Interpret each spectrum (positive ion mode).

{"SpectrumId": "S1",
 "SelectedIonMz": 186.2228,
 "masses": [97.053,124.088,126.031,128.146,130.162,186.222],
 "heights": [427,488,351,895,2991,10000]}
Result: Tentative composition C12H28N+. A better scan would help confirm this. Retention time: 4.1 min.

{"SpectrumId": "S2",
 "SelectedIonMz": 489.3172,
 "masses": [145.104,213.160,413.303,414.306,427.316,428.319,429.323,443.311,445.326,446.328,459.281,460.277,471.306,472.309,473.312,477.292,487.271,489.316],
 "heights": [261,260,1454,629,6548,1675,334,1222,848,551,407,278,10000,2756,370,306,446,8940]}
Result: Likely formula C27H46O6 ([M+Na]+, ion C27H46NaO6+). Retention time: 5.1 min.
Peak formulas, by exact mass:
- 427.316 C26H44NaO3+ (CH2O3 lost)
- 443.311 C26H44NaO4+ (CH2O2 lost)
- 445.326 C26H46NaO4+ (CO2 lost)
- 471.306 C27H44NaO5+ (H2O lost)
- 489.316 precursor
Ranked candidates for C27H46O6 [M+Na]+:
- 0.07 CC(CCC(O)C(C)C(=O)O)C1CCC2C3C(O)CC4CC(O)CCC4(C)C3CC(O)C12C
- 0.05 CC(CCCC(C)(O)C(=O)O)C1CCC2C3C(O)CC4CC(O)CCC4(C)C3CC(O)C12C
- 0.88 not listed

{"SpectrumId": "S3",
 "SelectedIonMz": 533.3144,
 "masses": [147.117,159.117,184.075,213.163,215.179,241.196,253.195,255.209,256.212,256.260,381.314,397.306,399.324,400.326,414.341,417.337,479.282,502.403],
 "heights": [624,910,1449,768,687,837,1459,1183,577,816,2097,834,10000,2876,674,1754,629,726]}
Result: Tentatively CC(CCCC(CO)CO)C1CCC2C3C(O)CC4CC(OS(=O)(=O)O)CCC4(C)C3CC(O)C12C or a related isomer (C27H48O8S, [M+H]+). Retention time: 5.1 min.
Peak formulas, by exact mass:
- 147.117 C11H15+
- 159.117 C12H15+
- 213.163 C16H21+
- 215.179 C16H23+
- 253.195 C19H25+
- 255.209 C19H27+
- 381.314 C24H45OS+ (C3H4O7 lost)
- 399.324 C24H47O2S+ (C3H2O6 lost)
- 417.337 C24H49O3S+ (C3O5 lost)
- 479.282 C27H43O5S+ (3 H2O lost)
Ranked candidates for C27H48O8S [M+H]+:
- 0.25 5b-Cyprinol sulfate, CC(CCCC(CO)COS(=O)(=O)O)C1CCC2C3C(O)CC4CC(O)CCC4(C)C3CC(O)C12C
- 0.09 CC(CCCC(CO)CO)C1CCC2C3C(O)CC4CC(OS(=O)(=O)O)CCC4(C)C3CC(O)C12C
- 0.03 CC(CO)C(CCC(C)C1CCC2C3C(O)CC4CC(O)CCC4(C)C3CC(O)C12C)OS(=O)(=O)O (in silico)
- 0.63 not listed

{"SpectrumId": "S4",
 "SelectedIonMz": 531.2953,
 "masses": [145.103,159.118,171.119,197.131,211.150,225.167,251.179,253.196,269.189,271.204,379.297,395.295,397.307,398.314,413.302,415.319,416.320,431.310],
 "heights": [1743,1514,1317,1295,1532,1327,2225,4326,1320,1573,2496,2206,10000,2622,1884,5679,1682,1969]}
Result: Tentative composition C27H47O8S+. A better scan would help confirm this. Retention time: 4.3 min.
Peak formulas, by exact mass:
- 145.103 C8H17S+
- 159.118 C12H15+
- 171.119 C10H19S+
- 197.131 C15H17+
- 211.150 C13H23S+
- 225.167 C14H25S+
- 251.179 C19H23+
- 269.189 C19H25O+
- 271.204 C19H27O+
- 395.295 C24H43O2S+ (C3H4O6 lost)
- 415.319 C24H47O3S+ (C3O5 lost)
- 431.310 C27H43O4+ (H4O4S lost)

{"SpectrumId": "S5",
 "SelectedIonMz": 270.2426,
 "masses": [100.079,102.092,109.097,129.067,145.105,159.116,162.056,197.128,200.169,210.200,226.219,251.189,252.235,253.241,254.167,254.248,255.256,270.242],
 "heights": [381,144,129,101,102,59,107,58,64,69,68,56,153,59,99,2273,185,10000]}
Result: Tentative composition C16H32NO2+. Retention time: 4.0 min.

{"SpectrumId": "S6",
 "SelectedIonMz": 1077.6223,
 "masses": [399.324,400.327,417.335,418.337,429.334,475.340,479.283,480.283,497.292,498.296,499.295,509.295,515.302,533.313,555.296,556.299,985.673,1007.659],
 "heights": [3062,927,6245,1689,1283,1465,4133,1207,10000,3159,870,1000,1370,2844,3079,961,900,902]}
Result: Tentative composition C54H97N2O15S2+. Another ion of the same compound would help confirm this. Retention time: 4.7 min.

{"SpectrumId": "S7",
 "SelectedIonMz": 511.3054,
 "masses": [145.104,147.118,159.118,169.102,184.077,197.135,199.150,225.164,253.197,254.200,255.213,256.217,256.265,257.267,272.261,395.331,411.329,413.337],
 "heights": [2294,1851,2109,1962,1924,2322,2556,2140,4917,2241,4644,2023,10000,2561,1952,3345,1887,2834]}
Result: Tentative composition C28H47O6S+. A better scan would help confirm this. Retention time: 5.0 min.
Peak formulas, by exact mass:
- 145.104 C8H17S+
- 147.118 C11H15+
- 159.118 C12H15+
- 169.102 C13H13+
- 197.135 C12H21S+
- 199.150 C12H23S+
- 395.331 C25H47OS+ (C3O5 lost)
- 413.337 C28H45O2+ (H2O4S lost)

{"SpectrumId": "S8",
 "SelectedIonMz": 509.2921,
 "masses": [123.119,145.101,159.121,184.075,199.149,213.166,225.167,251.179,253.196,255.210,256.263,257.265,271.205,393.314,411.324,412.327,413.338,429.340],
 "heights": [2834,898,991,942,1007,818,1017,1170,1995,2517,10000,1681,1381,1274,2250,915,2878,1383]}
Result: Tentative composition C28H45O6S+. A better scan would help confirm this. Retention time: 4.9 min.
Peak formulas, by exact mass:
- 145.101 C11H13+
- 159.121 C9H19S+
- 225.167 C14H25S+
- 251.179 C19H23+
- 255.210 C19H27+
- 271.205 C19H27O+
- 393.314 C25H45OS+ (C3O5 lost)
- 411.324 C28H43O2+ (H2O4S lost)
- 413.338 C28H45O2+ (O4S lost)
- 429.340 C28H45O3+ (SO3 lost)

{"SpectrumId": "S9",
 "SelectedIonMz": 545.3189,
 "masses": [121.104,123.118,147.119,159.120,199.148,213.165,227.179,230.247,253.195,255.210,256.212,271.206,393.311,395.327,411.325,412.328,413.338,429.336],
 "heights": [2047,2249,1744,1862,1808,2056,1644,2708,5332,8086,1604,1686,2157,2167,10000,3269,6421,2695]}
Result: Likely formula C28H48O8S ([M+H]+, ion C28H49O8S+). Retention time: 4.8 min.
Peak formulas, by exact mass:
- 123.118 C9H15+
- 147.119 C8H19S+
- 159.120 C9H19S+
- 199.148 C15H19+
- 227.179 C17H23+
- 255.210 C19H27+
- 411.325 C25H47O2S+ (C3H2O6 lost)
- 429.336 C25H49O3S+ (C3O5 lost)

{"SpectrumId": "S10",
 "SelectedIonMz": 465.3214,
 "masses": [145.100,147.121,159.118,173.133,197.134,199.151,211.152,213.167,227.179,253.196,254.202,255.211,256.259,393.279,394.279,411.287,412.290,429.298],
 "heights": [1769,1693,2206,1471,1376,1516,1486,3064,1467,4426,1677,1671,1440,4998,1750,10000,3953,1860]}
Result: Likely formula C27H44O6 ([M+H]+, ion C27H45O6+). Retention time: 5.0 min.
Peak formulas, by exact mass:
- 145.100 C11H13+
- 159.118 C12H15+
- 173.133 C13H17+
- 197.134 C15H17+
- 227.179 C17H23+
- 253.196 C19H25+
- 255.211 C19H27+
- 393.279 C27H37O2+ (H8O4 lost)
- 411.287 C27H39O3+ (3 H2O lost)
- 429.298 C27H41O4+ (2 H2O lost)
Ranked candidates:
- 0.26 CC(CC=CC(CO)C(=O)O)C1CCC2C3C(O)CC4CC(O)CCC4(C)C3CC(O)C12C as [M+H]+
- 0.03 CC(CC(O)CC(CO)C(=O)O)C1CCC2C3C(O)CC4CC(O)CCC4(C)C3CC(O)C12C as [M+H-H2O]+ (in silico)
- 0.71 not listed

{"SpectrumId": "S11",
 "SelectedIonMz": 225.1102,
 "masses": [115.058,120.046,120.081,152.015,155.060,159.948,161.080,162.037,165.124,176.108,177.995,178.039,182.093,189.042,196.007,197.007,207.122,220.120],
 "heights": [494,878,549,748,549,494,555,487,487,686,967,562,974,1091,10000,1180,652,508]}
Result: Tentative composition C10H18NaO4+. Another ion of the same compound would help confirm this. Some main peaks are unassigned, so the spectrum may be mixed. Retention time: 4.2 min.

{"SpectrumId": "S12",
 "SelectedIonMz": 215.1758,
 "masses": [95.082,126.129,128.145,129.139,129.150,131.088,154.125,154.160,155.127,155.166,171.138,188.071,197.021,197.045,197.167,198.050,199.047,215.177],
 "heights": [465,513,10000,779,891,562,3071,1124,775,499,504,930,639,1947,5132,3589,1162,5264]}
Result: Composition C11H23N2O2+; not identified further. A better scan would help confirm this. Some main peaks are unassigned, so the spectrum may be mixed. Retention time: 4.3 min.

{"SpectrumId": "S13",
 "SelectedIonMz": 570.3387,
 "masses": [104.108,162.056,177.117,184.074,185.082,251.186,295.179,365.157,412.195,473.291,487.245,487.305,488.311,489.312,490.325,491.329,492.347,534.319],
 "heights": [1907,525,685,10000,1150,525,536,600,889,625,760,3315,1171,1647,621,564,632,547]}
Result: Tentatively the lipid LPC 18:1;O3 (C26H52NO10P, [M+H]+). A better scan would help confirm this. Retention time: 3.9 min.
Peak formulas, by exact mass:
- 104.108 C5H14NO+
- 162.056 C9H8NO2+
- 185.082 C9H13O4+
- 251.186 C12H27O5+
- 365.157 C12H30O10P+
- 473.291 C21H46O9P+ (C5H7NO lost)
- 487.305 C22H48O9P+ (C4H5NO lost)
- 490.325 C25H49NO6P+ (CH4O4 lost)
- 534.319 C26H49NO8P+ (2 H2O lost)

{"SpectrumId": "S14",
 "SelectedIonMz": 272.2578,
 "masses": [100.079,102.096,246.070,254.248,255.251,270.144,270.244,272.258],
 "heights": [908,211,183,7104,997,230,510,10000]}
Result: Likely formula C16H33NO2 ([M+H]+, ion C16H34NO2+). A better scan would help confirm this. Retention time: 3.9 min.
Peak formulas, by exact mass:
- 254.248 C16H32NO+ (H2O lost)
- 272.258 precursor

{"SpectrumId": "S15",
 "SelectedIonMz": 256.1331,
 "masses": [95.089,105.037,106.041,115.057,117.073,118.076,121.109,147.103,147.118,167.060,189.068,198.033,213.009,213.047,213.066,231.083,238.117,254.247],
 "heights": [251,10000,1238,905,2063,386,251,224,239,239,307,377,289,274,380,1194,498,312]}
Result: Composition C16H18NO2+; not identified further. A better scan would help confirm this. Some main peaks are unassigned, so the spectrum may be mixed. Retention time: 4.0 min.

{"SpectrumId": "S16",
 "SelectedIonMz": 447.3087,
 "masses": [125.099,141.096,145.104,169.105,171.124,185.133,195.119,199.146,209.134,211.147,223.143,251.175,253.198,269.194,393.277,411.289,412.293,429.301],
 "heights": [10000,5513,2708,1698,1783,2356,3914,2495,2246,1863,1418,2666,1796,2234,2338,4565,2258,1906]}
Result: Tentative composition C27H43O5+. Some main peaks are unassigned, so the spectrum may be mixed. Retention time: 4.3 min.

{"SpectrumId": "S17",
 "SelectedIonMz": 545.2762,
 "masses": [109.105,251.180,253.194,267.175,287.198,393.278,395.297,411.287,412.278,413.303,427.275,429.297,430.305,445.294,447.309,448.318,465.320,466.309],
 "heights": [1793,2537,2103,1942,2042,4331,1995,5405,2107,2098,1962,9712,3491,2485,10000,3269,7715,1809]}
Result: Tentative composition C27H45O9S+. Class: Steroids and steroid derivatives. Retention time: 3.9 min.
Peak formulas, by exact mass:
- 253.194 C19H25+
- 287.198 C19H27O2+
- 393.278 C24H41O2S+ (C3H4O7 lost)
- 413.303 C24H45O3S+ (C3O6 lost)
- 447.309 C27H43O5+ (H2O4S lost)
- 465.320 C27H45O6+ (SO3 lost)

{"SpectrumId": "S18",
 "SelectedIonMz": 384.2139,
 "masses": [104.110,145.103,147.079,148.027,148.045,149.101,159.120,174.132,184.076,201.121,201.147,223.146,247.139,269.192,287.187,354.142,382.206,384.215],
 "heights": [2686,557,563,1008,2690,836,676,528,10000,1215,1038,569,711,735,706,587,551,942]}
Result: Tentatively the lipid LPC 8:0 (C16H34NO7P, [M+H]+). A better scan would help confirm this. Retention time: 3.8 min.
Peak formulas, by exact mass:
- 147.079 C10H11O+
- 184.076 C12H10NO+
- 201.147 C11H21O3+ (C5H14NO4P lost)
- 223.146 C10H24O3P+ (C6H11NO4 lost)
- 384.215 precursor

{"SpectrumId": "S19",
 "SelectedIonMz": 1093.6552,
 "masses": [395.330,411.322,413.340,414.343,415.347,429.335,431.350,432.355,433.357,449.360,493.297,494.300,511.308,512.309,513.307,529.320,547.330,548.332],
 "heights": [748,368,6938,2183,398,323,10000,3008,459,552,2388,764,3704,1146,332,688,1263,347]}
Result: Likely formula C28H50O8S ([2M+H]+, ion C56H101O16S2+). Another ion of the same compound would help confirm this. Retention time: 5.1 min.

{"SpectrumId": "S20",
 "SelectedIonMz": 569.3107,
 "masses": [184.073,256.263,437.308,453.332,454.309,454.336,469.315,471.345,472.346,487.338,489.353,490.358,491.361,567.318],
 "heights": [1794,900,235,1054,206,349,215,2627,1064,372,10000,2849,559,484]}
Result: Tentative composition C28H50NaO8S+. A better scan would help confirm this. Retention time: 5.1 min.
Peak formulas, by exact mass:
- 453.332 C25H50NaO3S+ (C3O5 lost)
- 471.345 C28H48NaO4+ (H2O4S lost)
- 489.353 C28H50NaO5+ (SO3 lost)

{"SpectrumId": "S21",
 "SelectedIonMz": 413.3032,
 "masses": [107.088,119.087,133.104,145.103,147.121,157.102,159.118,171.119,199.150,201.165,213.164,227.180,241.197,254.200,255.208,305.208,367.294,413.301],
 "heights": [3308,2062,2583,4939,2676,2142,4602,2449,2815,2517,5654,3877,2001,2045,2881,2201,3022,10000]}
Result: Likely formula C27H44O5 ([M+H-2H2O]+, ion C27H41O3+). Class: Steroids and steroid derivatives. A better scan would help confirm this. Retention time: 5.2 min.
Peak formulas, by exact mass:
- 157.102 C12H13+
- 159.118 C12H15+
- 199.150 C15H19+
- 201.165 C15H21+
- 213.164 C16H21+
- 227.180 C17H23+ (C10H18O3 lost)
- 241.197 C18H25+ (C9H16O3 lost)
- 255.208 C19H27+ (C8H14O3 lost)
- 305.208 C19H29O3+ (C8H12 lost)
- 413.301 precursor

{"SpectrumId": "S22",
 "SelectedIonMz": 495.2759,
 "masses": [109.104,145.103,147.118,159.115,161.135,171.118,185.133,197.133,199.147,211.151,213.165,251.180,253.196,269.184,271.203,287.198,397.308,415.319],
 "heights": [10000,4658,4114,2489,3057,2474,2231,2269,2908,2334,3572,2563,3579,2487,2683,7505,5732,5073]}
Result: Tentative composition C27H43O6S+. A better scan would help confirm this. Retention time: 4.3 min.
Peak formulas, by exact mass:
- 159.115 C12H15+
- 161.135 C9H21S+
- 171.118 C13H15+
- 197.133 C15H17+
- 199.147 C15H19+
- 211.151 C13H23S+
- 271.203 C19H27O+
- 287.198 C19H27O2+
- 397.308 C27H41O2+ (H2O4S lost)
- 415.319 C27H43O3+ (SO3 lost)

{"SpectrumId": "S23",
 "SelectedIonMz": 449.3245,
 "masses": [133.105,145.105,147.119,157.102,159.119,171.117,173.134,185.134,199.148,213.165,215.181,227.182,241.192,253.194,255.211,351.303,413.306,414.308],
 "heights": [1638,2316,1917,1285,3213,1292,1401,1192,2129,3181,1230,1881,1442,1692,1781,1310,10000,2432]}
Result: [M+H-H2O]+ of C27H46O6; probably CC(CCCC(CO)C(=O)O)C1CCC2C3C(O)CC4CC(O)CCC4(C)C3CC(O)C12C or a near isomer. Retention time: 5.0 min.
Peak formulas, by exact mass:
- 157.102 C12H13+
- 171.117 C13H15+
- 173.134 C13H17+
- 185.134 C14H17+
- 199.148 C15H19+
- 213.165 C16H21+
- 215.181 C16H23+
- 241.192 C18H25+
- 255.211 C19H27+ (C8H18O5 lost)
- 351.303 C26H39+ (CH6O5 lost)
- 413.306 C27H41O3+ (2 H2O lost)

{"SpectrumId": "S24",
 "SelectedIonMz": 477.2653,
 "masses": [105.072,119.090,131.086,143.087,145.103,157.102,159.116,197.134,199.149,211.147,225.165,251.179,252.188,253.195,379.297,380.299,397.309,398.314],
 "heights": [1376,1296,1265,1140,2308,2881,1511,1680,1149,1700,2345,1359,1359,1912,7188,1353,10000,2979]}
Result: Tentative composition C27H41O5S+. Another ion of the same compound would help confirm this. Retention time: 5.2 min.
Peak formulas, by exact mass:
- 119.090 C6H15S+
- 131.086 C10H11+
- 157.102 C12H13+
- 159.116 C12H15+
- 211.147 C16H19+
- 253.195 C19H25+
- 379.297 C27H39O+ (H2O4S lost)
- 397.309 C27H41O2+ (SO3 lost)

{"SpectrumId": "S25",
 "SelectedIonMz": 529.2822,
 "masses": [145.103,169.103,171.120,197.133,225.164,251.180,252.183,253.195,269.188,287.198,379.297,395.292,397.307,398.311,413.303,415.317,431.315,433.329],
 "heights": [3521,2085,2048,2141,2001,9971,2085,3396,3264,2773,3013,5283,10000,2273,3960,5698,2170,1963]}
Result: Composition C27H45O8S+; not identified further. A better scan would help confirm this. Retention time: 4.3 min.
Peak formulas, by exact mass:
- 169.103 C10H17S+
- 171.120 C10H19S+
- 197.133 C15H17+
- 269.188 C19H25O+
- 287.198 C19H27O2+
- 413.303 C24H45O3S+ (C3O5 lost)
- 431.315 C27H43O4+ (H2O4S lost)
- 433.329 C27H45O4+ (O4S lost)

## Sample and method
Source given for the study: animalia
MS platform: maXis
Preparation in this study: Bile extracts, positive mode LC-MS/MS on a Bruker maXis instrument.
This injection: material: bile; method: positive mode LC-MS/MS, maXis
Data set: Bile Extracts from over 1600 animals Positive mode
